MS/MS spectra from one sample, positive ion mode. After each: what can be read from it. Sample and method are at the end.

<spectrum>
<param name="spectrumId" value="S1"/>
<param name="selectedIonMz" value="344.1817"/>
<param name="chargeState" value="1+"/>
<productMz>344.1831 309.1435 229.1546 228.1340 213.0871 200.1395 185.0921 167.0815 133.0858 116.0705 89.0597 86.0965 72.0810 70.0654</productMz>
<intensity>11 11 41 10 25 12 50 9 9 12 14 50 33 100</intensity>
<ion>"C15H26N3O6+ (precursor)" "C15H21N2O5+ (H2O + NH3 lost)" "C11H21N2O3+" "C10H18N3O3+" "C9H13N2O4+" "C9H18N3O2+" "C8H13N2O3+" "C8H11N2O2+" "C6H13O3+" "C5H10NO2+" "C4H9O2+" "C5H12N+" "C4H10N+" "C4H8N+"</ion>
</spectrum>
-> Tentatively Asp-Pro-Ile, CCC(C)C(NC(=O)C1CCCN1C(=O)C(N)CC(=O)O)C(=O)O or a related isomer (C15H25N3O6, [M+H]+). RT = 1.2 min.
Ranked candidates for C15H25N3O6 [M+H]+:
- Asp-Pro-Ile, CCC(C)C(NC(=O)C1CCCN1C(=O)C(N)CC(=O)O)C(=O)O 0.24
- Asp-Pro-Leu, CC(C)CC(NC(=O)C1CCCN1C(=O)C(N)CC(=O)O)C(=O)O 0.16
- not listed 0.60

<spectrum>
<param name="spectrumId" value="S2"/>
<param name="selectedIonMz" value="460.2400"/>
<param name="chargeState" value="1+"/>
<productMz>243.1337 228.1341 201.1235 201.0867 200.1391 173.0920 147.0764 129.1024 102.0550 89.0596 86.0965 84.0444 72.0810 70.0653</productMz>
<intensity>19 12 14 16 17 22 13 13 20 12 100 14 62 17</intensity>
<ion>"C11H19N2O4+" "C10H18N3O3+" "C9H17N2O3+" "C8H13N2O4+" "C9H18N3O2+" "C7H13N2O3+" "C5H11N2O3+" "C6H13N2O+" "C4H8NO2+" "C4H9O2+" "C5H12N+" "C4H6NO+" "C4H10N+" "C4H8N+"</ion>
</spectrum>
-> Ion C19H34N5O8+, likely [M+H]+ of C19H33N5O8; structure open. RT = 1.2 min

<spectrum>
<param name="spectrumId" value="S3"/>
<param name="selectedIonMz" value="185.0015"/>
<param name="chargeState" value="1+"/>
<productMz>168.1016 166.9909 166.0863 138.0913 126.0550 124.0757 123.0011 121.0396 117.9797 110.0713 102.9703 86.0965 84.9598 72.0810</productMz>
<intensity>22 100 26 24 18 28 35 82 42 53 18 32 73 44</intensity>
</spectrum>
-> Ion C6H5N2O3S+, likely [M+H]+ of C6H4N2O3S; structure open. Much of the strong signal is not assigned to this ion. RT = 1.3 min

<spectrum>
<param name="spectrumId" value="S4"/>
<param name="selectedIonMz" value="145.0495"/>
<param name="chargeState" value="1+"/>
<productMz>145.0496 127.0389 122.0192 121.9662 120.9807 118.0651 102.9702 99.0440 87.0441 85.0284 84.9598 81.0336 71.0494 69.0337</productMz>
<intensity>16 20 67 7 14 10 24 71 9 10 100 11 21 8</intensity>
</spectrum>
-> Ion formula probably C6H9O4+. Much of the strong signal is not assigned to this ion. RT = 1.3 min

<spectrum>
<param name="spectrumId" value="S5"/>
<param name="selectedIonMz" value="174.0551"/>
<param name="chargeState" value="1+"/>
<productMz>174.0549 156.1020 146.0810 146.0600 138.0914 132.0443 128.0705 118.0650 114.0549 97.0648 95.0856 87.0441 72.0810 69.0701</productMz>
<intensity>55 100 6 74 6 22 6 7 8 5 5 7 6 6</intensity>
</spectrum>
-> The ion is C10H8NO2+. RT = 1.3 min

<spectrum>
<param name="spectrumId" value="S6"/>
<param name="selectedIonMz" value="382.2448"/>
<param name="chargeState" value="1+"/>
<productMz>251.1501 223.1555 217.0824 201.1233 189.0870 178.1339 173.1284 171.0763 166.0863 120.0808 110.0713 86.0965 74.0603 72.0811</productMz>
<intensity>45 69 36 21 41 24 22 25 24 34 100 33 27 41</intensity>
<ion>"C12H19N4O2+" "C11H19N4O+" "" "C9H17N2O3+" "C7H13N2O4+" "C10H16N3+" "C8H17N2O2+" "C7H11N2O3+" "C9H12NO2+" "C8H10N+" "C5H8N3+" "C5H12N+" "C3H8NO+" "C4H10N+"</ion>
</spectrum>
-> Tentatively CCC(C)C(NC(=O)C(Cc1cnc[nH]1)NC(=O)C(N)CC(C)C)C(=O)O or a related isomer (C18H31N5O4, [M+H]+). Likely class: Polypeptides. RT = 1.3 min

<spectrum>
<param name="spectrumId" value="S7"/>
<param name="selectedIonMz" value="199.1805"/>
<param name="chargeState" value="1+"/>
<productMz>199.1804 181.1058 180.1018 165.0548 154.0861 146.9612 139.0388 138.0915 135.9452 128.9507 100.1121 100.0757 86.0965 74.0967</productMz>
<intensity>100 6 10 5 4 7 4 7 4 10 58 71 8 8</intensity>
<ion>"C11H23N2O+ (precursor)" "" "" "" "" "" "" "" "" "" "C6H14N+ (C5H9NO lost)" "C5H10NO+ (C6H13N lost)" "C5H12N+" "C4H12N+"</ion>
</spectrum>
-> Ion C11H23N2O+, likely [M+H]+ of C11H22N2O; structure open. Likely class: Organic carbonic acids and derivatives. A better scan would help confirm this. RT = 1.3 min.
Ranked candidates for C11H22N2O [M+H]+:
- 3-cyclohexyl-1,1-diethylurea, CCN(CC)C(=O)NC1CCCCC1 0.23
- 3-(cyclopentylmethyl)-1,1-diethylurea, CCN(CC)C(=O)NCC1CCCC1 0.03
- not listed 0.74

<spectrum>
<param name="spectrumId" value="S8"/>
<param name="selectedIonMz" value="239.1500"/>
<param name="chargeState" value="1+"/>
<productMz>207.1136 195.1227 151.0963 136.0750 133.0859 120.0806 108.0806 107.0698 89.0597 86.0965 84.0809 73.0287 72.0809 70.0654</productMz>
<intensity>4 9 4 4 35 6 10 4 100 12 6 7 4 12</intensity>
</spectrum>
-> Small ions: 120.0806 C8H10N+, 108.0806 C7H10N+, 89.0597 C4H9O2+, 86.0965 C5H12N+, 84.0809 C5H10N+, 70.0654 C4H8N+. RT = 1.4 min

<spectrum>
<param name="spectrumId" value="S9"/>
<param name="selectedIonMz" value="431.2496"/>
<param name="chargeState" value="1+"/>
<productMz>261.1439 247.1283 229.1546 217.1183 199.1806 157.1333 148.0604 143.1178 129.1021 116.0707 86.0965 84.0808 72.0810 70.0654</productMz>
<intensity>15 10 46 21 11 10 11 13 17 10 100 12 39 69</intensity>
<ion>"C11H21N2O5+" "C10H19N2O5+" "C11H21N2O3+" "C9H17N2O4+" "C11H23N2O+" "C8H17N2O+" "C5H10NO4+" "C7H15N2O+" "C6H13N2O+" "C5H10NO2+" "C5H12N+" "C5H10N+" "C4H10N+" "C4H8N+"</ion>
</spectrum>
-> Ion C19H35N4O7+, likely [M+H]+ of C19H34N4O7; structure open. RT = 1.4 min

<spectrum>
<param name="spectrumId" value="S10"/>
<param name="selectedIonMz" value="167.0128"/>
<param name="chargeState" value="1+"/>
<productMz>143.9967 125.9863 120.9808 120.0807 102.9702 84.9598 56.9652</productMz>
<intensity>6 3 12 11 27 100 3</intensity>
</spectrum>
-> Likely calcium adduct ion: CaC5H7N2O2+. RT = 1.4 min

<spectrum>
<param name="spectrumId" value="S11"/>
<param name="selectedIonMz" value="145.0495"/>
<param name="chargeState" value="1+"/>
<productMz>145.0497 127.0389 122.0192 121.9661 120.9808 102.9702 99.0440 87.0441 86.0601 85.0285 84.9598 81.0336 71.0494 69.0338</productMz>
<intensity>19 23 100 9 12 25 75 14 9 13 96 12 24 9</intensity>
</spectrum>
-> Ion formula probably C6H9O4+. Much of the strong signal is not assigned to this ion. RT = 1.5 min

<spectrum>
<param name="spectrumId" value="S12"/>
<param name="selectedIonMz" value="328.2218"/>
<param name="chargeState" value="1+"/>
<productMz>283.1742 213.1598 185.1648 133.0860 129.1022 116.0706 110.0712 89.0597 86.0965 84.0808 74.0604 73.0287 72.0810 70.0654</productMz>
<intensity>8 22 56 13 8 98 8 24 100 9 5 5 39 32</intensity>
<ion>"" "C11H21N2O2+" "C10H21N2O+" "" "C6H13N2O+" "C5H10NO2+" "C5H8N3+" "" "C5H12N+" "C5H10N+" "C3H8NO+" "C3H5O2+" "C4H10N+" "C4H8N+"</ion>
</spectrum>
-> Tentatively Leu-Val-Pro, CC(C)CC(N)C(=O)NC(C(=O)N1CCCC1C(=O)O)C(C)C or a related isomer (C16H29N3O4, [M+H]+). Likely class: Carboxylic acids and derivatives. RT = 1.5 min.
Ranked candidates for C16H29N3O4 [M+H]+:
- Ile-Val-Pro, CCC(C)C(N)C(=O)NC(C(=O)N1CCCC1C(=O)O)C(C)C 0.10
- Val-Ile-Pro, CCC(C)C(NC(=O)C(N)C(C)C)C(=O)N1CCCC1C(=O)O 0.08
- Leu-Val-Pro, CC(C)CC(N)C(=O)NC(C(=O)N1CCCC1C(=O)O)C(C)C 0.06
- Val-Leu-Pro, CC(C)CC(NC(=O)C(N)C(C)C)C(=O)N1CCCC1C(=O)O 0.04
- not listed 0.72

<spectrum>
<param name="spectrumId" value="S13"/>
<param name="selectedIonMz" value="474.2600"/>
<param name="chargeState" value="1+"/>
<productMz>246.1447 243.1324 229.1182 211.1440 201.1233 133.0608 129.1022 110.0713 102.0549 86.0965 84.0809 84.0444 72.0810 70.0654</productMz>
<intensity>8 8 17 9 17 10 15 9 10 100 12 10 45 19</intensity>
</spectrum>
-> Ranked ion formulas (unconfirmed): C25H36N3O6+, score 0.14. Small ions: 110.0713 C5H8N3+, 102.0549 C4H8NO2+, 86.0965 C5H12N+, 84.0809 C5H10N+, 84.0444 C4H6NO+, 72.0810 C4H10N+, 70.0654 C4H8N+. RT = 1.6 min

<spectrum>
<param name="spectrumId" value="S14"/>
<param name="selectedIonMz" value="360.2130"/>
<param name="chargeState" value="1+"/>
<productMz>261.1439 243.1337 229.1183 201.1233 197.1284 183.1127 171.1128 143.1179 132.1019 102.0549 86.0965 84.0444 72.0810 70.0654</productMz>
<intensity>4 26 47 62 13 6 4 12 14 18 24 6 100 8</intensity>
<ion>"C11H21N2O5+ (C5H9NO lost)" "C11H19N2O4+" "C10H17N2O4+" "C9H17N2O3+" "C10H17N2O2+" "C9H15N2O2+" "C8H15N2O2+" "C7H15N2O+" "C6H14NO2+" "C4H8NO2+" "C5H12N+" "C4H6NO+" "C4H10N+" "C4H8N+"</ion>
</spectrum>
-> Ion C16H30N3O6+, likely [M+H]+ of C16H29N3O6; structure open. RT = 1.8 min.
Ranked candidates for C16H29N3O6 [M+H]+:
- Val-Glu-Ile, CCC(C)C(NC(=O)C(CCC(=O)O)NC(=O)C(N)C(C)C)C(=O)O 0.07
- Glu-Val-Ile, CCC(C)C(NC(=O)C(NC(=O)C(N)CCC(=O)O)C(C)C)C(=O)O 0.03
- not listed 0.90

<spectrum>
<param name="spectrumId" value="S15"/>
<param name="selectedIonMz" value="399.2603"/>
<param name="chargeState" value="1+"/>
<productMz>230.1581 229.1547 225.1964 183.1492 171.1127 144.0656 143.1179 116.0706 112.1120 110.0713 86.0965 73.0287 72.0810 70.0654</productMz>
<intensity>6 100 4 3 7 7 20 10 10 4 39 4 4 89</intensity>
<ion>"" "C11H21N2O3+" "C13H25N2O+" "" "C8H15N2O2+" "C6H10NO3+" "C7H15N2O+" "C5H10NO2+" "C7H14N+" "" "C5H12N+" "" "C4H10N+" "C4H8N+"</ion>
</spectrum>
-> Tentatively CCC(C)C(NC(=O)C1CCCN1C(=O)C(NC(=O)C(C)N)C(C)C)C(=O)O or a related isomer (C19H34N4O5, [M+H]+). RT = 2.2 min.
Ranked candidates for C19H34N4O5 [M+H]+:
- CCC(C)C(NC(=O)C1CCCN1C(=O)C(NC(=O)C(C)N)C(C)C)C(=O)O 0.36
- CC(C)CC(NC(=O)C1CCCN1C(=O)C(NC(=O)C(C)N)C(C)C)C(=O)O (in silico) 0.03
- not listed 0.61

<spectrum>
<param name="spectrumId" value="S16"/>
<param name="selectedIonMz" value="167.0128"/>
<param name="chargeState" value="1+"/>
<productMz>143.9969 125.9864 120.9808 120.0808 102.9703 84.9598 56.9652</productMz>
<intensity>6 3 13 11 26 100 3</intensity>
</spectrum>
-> Likely calcium adduct ion: CaC5H7N2O2+. RT = 2.2 min

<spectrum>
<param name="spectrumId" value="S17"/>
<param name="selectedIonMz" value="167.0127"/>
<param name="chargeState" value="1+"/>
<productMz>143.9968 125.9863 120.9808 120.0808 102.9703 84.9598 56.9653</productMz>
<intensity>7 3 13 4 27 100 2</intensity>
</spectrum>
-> Likely inorganic or metal-containing ion. RT = 2.6 min

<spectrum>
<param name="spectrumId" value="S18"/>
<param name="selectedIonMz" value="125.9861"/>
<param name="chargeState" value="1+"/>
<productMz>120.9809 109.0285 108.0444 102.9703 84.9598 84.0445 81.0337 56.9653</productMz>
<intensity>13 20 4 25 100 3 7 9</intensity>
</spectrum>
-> Likely calcium adduct ion: CaC3H4NO2+. RT = 2.7 min

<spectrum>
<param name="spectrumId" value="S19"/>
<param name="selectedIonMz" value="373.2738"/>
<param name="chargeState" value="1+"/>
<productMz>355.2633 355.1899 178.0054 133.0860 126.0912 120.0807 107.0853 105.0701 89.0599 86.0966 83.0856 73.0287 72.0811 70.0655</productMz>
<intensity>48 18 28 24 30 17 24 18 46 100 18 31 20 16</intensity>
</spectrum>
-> Mass differences fit H2O to 355.2633. Small ions: 133.0860 C6H13O3+, 120.0807 C8H10N+, 107.0853 C8H11+, 105.0701 C8H9+, 89.0599 C4H9O2+, 86.0966 C5H12N+, 83.0856 C6H11+, 73.0287 C3H5O2+, 72.0811 C4H10N+, 70.0655 C4H8N+. RT = 2.7 min

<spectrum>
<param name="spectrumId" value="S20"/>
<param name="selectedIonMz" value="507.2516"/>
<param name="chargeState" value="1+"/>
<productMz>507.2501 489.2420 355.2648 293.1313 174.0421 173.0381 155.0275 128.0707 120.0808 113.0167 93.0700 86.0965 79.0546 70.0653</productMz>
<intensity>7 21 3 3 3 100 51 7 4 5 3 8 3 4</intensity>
<ion>"C26H39N2O6S+ (precursor)" "C26H37N2O5S+ (H2O lost)" "" "" "" "" "C6H7N2OS+" "C6H10NO2+" "C8H10N+" "C4H5N2S+" "" "C5H12N+" "" ""</ion>
</spectrum>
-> Ion C26H39N2O6S+, likely [M+H]+ of C26H38N2O6S; structure open. Likely class: Fatty Acyls. RT = 2.8 min

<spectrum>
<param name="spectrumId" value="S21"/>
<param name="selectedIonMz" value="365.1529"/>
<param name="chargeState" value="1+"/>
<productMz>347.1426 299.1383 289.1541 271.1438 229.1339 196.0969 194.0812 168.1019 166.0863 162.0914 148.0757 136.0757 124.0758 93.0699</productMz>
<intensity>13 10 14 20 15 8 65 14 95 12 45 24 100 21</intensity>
<ion>"C18H23N2O3S+ (H2O lost)" "C17H19N2O3+ (CH6OS lost)" "C16H21N2O3+ (C2H4OS lost)" "C16H19N2O2+ (C2H6O2S lost)" "C14H17N2O+" "C10H14NO3+" "C10H12NO3+" "C9H14NO2+" "C9H12NO2+" "C10H12NO+" "C9H10NO+" "C8H10NO+" "C7H10NO+" "C7H9+"</ion>
</spectrum>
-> Ion C18H25N2O4S+, likely [M+H]+ of C18H24N2O4S; structure open. RT = 2.8 min

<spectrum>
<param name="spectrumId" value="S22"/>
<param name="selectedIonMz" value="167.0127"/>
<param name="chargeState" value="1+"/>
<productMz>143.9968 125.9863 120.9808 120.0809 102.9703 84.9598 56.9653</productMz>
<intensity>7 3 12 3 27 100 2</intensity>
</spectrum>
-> Likely inorganic or metal-containing ion. RT = 2.8 min

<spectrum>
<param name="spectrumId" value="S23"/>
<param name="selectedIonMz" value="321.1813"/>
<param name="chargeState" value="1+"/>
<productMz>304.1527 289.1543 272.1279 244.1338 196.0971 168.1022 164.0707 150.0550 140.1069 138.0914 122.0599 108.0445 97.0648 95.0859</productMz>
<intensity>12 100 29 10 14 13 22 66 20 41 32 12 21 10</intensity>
<ion>"C17H22NO4+ (NH3 lost)" "C16H21N2O3+ (CH4O lost)" "C16H18NO3+ (CH7NO lost)" "C15H18NO2+ (C2H7NO2 lost)" "C10H14NO3+" "C9H14NO2+" "C9H10NO2+" "C8H8NO2+" "C8H14NO+" "C8H12NO+" "C7H8NO+" "C6H6NO+" "C6H9O+" "C7H11+"</ion>
</spectrum>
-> Ion formula probably C17H25N2O4+. A better scan would help confirm this. RT = 2.8 min

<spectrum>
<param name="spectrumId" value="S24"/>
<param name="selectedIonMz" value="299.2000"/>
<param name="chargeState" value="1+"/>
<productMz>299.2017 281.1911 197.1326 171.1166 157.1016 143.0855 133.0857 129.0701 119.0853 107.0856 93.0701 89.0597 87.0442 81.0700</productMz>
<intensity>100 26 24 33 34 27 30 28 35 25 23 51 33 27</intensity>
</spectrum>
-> Small ions: 171.1166 C13H15+, 157.1016 C12H13+, 143.0855 C11H11+, 129.0701 C10H9+, 119.0853 C9H11+, 107.0856 C8H11+, 93.0701 C7H9+, 89.0597 C4H9O2+, 87.0442 C4H7O2+, 81.0700 C6H9+. RT = 2.9 min

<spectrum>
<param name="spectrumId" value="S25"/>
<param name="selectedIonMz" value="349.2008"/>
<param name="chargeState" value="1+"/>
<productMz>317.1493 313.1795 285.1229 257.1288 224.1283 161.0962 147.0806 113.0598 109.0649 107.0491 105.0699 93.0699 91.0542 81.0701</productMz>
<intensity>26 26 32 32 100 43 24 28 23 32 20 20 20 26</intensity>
<ion>"" "C20H25O3+ (2 H2O lost)" "" "" "" "C11H13O+" "C10H11O+" "C6H9O2+" "C7H9O+" "C7H7O+" "C8H9+" "C7H9+" "C7H7+" "C6H9+"</ion>
</spectrum>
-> The ion is C20H29O5+. A better scan would help confirm this. RT = 2.9 min

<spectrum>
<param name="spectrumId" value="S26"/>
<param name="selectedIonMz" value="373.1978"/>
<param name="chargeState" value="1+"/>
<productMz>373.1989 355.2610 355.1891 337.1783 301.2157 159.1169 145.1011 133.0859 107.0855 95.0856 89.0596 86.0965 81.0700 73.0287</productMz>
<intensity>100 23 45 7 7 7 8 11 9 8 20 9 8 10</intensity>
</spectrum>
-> Mass differences fit H2O to 355.1891, 2 H2O to 337.1783. Small ions: 159.1169 C12H15+, 145.1011 C11H13+, 133.0859 C6H13O3+, 107.0855 C8H11+, 95.0856 C7H11+, 89.0596 C4H9O2+, 86.0965 C5H12N+, 81.0700 C6H9+, 73.0287 C3H5O2+. RT = 2.9 min

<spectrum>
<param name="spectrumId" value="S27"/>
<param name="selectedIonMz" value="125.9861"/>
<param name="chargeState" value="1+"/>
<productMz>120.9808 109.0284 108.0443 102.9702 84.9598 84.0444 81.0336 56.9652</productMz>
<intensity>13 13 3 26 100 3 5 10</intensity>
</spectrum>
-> Likely calcium adduct ion: CaC3H4NO2+. RT = 3.1 min

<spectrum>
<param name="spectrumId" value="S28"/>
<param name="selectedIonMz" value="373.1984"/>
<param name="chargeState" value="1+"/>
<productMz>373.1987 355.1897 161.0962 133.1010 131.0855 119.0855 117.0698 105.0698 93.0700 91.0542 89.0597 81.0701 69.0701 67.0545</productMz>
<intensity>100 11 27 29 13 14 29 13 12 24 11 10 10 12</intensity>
<ion>"C20H30NaO5+ (precursor)" "C20H28NaO4+ (H2O lost)" "C11H13O+" "C10H13+" "C10H11+" "C9H11+" "C9H9+" "C8H9+" "C7H9+" "C7H7+" "" "C6H9+" "C5H9+" "C5H7+"</ion>
</spectrum>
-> Ion C20H30NaO5+, likely [M+Na]+ of C20H30O5; structure open. A better scan would help confirm this. RT = 3.2 min

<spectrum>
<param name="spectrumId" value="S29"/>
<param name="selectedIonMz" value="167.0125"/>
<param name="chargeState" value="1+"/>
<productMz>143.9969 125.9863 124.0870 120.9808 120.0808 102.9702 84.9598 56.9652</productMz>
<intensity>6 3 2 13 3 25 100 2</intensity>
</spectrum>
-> Likely inorganic or metal-containing ion. RT = 3.3 min

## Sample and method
Source given for the study: environmental samples
MS platform: Q Exactive
Preparation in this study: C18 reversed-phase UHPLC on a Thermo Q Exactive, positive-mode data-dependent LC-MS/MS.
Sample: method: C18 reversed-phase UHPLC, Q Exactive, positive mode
Data set: EMP 500 Metabolomics
